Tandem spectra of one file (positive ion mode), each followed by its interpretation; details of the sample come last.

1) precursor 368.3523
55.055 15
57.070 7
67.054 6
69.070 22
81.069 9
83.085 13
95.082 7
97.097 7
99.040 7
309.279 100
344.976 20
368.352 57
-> Low-mass fragments fit 83.085 C6H11+, 81.069 C6H9+. No formula scored well. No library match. RT 1265 s.

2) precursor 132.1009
60.081 27 C3H10N+
73.029 100 C3H5O2+
132.101 36 C6H14NO2+ (precursor)
-> C6H14NO2+; most likely C6H13NO2 as [M+H]+. No structure assigned. Estimated probability 0.77. RT 1266 s.

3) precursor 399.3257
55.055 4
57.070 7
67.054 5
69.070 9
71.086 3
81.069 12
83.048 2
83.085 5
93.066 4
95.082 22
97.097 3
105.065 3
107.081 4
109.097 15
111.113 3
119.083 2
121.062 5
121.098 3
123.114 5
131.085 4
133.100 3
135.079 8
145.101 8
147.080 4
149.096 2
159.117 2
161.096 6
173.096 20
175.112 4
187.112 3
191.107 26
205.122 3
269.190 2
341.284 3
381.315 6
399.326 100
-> Low-mass fragments fit 135.079 C9H11O+, 133.100 C10H13+, 131.085 C10H11+, 107.081 C3H11N2O2+, 105.065 C3H9N2O2+, 83.085 C6H11+, 83.048 C5H7O+, 81.069 C6H9+. No formula scored well. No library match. RT 1266 s.

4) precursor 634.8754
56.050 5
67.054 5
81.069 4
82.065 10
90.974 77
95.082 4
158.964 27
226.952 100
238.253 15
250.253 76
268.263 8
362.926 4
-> Reads as inorganic or metal-containing ion. Estimated probability 0.80. RT 1267 s.

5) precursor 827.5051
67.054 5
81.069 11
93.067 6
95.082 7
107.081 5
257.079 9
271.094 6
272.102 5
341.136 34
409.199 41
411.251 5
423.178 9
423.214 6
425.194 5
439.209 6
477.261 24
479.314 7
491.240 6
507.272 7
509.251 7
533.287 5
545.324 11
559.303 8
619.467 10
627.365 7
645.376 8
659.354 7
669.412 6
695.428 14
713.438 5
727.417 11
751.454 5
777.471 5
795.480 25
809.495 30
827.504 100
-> Low-mass fragments fit 107.081 C3H11N2O2+, 81.069 C6H9+. No formula scored well. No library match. RT 1268 s.

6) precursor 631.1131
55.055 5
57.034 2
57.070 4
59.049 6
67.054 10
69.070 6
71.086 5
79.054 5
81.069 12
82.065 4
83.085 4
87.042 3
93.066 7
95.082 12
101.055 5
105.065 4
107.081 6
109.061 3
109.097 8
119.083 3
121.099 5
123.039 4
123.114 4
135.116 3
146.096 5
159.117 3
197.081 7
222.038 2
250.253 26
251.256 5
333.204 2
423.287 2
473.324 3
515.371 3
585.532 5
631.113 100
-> Low-mass fragments fit 135.116 C10H15+, 107.081 C3H11N2O2+, 105.065 C3H9N2O2+, 83.085 C6H11+, 82.065 C5H8N+, 81.069 C6H9+. No formula scored well. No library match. RT 1268 s.

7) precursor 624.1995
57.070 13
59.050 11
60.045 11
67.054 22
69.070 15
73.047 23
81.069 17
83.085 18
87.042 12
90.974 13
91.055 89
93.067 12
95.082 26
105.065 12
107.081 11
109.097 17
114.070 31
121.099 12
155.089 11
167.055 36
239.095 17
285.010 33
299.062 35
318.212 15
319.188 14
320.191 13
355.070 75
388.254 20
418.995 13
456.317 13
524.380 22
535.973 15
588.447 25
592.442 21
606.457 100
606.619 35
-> Low-mass fragments fit 167.055 C6H7N4O2+, 107.081 C3H11N2O2+, 105.065 C3H9N2O2+, 83.085 C6H11+, 81.069 C6H9+. No formula scored well. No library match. RT 1268 s.

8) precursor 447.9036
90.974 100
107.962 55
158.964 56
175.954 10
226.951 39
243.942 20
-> Reads as inorganic or metal-containing ion. Estimated probability 0.80. RT 1269 s.

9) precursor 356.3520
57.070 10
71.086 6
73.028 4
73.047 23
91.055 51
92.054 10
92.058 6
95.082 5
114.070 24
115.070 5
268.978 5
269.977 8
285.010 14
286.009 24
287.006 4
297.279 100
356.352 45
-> Ion formula probably C22H46NO2+. This spectrum alone may not be enough to confirm it. RT 1269 s.

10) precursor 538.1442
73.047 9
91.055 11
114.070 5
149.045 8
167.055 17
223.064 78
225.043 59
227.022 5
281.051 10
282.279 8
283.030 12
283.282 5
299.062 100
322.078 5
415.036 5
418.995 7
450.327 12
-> Reads as siloxane background ion. Estimated probability 0.95. RT 1270 s.

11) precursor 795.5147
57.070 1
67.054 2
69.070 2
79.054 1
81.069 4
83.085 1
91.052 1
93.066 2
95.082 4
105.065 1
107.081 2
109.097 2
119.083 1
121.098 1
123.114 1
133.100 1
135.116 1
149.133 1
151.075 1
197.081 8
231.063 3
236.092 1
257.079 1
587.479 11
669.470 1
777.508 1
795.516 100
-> Low-mass fragments fit 135.116 C10H15+, 133.100 C10H13+, 107.081 C3H11N2O2+, 105.065 C3H9N2O2+, 83.085 C6H11+, 81.069 C6H9+. No formula scored well. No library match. RT 1271 s.

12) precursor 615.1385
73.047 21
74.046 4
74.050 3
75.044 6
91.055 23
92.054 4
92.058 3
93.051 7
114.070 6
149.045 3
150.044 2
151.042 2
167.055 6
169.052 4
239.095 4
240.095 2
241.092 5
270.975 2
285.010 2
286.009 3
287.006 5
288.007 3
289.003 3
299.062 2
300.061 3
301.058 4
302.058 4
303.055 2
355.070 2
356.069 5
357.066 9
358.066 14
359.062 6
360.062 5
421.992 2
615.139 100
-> Low-mass fragments fit 167.055 C6H7N4O2+, 149.045 C6H5N4O+, 75.044 C3H7O2+. No formula scored well. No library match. RT 1272 s.

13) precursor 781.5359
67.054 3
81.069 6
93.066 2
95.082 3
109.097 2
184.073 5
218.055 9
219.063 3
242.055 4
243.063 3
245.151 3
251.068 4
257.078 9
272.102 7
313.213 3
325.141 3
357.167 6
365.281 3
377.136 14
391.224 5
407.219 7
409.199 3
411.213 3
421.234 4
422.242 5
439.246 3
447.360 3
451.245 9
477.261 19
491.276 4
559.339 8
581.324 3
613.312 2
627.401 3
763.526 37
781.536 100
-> Low-mass fragments fit 81.069 C6H9+. No formula scored well. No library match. RT 1273 s.

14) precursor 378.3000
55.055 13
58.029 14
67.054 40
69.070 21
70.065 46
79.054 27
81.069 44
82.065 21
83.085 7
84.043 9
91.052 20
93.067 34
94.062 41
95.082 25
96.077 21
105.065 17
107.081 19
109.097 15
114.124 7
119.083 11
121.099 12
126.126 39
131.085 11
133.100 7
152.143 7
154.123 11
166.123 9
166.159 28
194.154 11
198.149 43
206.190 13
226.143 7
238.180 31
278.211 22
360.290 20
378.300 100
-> Low-mass fragments fit 133.100 C10H13+, 131.085 C10H11+, 107.081 C3H11N2O2+, 105.065 C3H9N2O2+, 83.085 C6H11+, 82.065 C5H8N+, 81.069 C6H9+. No formula scored well. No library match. RT 1274 s.

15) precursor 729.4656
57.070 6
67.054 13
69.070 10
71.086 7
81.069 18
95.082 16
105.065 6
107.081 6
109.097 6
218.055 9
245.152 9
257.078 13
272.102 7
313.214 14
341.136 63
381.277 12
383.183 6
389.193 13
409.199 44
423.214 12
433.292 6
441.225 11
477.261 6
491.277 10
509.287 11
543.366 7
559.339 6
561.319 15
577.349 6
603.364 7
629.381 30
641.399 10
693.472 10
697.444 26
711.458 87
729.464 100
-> Low-mass fragments fit 107.081 C3H11N2O2+, 105.065 C3H9N2O2+, 81.069 C6H9+. No formula scored well. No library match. RT 1274 s.

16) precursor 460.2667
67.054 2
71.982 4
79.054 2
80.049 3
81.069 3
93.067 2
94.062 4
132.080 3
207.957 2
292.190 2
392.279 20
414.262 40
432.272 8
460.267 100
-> Low-mass fragments fit 132.080 C9H10N+, 81.069 C6H9+. No formula scored well. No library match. RT 1275 s.

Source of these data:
Organism: Caenorhabditis elegans
MS platform: Q Exactive HF
Preparation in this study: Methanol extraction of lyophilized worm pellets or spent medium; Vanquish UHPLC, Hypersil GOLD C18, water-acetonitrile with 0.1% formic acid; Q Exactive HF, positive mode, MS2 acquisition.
Method: positive ion mode
Genotype: cest-33 mutant
Material: worm body (endo-metabolome)
Dataset: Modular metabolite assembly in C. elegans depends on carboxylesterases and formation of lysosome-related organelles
